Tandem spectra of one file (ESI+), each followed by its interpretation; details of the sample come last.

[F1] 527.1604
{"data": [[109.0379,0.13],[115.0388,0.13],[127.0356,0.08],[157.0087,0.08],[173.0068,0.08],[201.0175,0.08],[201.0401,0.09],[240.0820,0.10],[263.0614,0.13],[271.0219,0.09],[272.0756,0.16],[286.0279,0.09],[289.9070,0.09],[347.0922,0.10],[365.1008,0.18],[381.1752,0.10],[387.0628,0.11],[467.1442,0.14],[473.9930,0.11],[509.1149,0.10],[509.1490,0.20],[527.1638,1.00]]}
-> Tentative composition C18H32NaO16+. (p = 0.84). Eluted at 4.6 min.
Assigned peaks: 115.0388 C5H7O3+; 127.0356 C4H8NaO3+; 201.0401 C8H9O6+; 263.0614 C6H15O11+; 347.0922 C12H20NaO10+; 467.1442 C18H27O14+; 509.1490 C18H30NaO15+; 527.1638 precursor

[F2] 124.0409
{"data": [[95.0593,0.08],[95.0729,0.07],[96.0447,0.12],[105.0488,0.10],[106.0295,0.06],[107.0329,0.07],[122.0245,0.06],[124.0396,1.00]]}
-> Tentative composition C6H6NO2+. Eluted at 5.3 min.

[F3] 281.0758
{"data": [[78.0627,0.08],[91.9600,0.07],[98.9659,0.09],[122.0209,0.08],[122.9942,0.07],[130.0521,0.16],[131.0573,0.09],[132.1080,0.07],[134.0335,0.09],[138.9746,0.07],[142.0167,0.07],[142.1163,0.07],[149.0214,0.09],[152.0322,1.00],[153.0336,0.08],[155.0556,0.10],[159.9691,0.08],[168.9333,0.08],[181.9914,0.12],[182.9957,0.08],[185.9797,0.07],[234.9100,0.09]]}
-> Tentative composition C10H14N2NaO6+. Another ion of the same compound would help confirm this. (p = 0.53). Eluted at 6.1 min.
Assigned peaks: 122.0209 C4H5NNaO2+; 131.0573 C6H8N2Na+; 138.9746 C2N2NaO4+; 149.0214 C6H6NaO3+; 152.0322 C5H7NNaO3+; 155.0556 C4H11O6+

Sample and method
Sample origin: Pseudomonas aeruginosa
Mass spectrometer: maXis
Preparation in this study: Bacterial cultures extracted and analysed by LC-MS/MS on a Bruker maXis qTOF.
This injection: genotype: phzF2 transposon insertion mutant; strain: PAO1 phzF2 transposon mutant
Project: Paeruginosa PAO1 - PhzF2 metabolomics
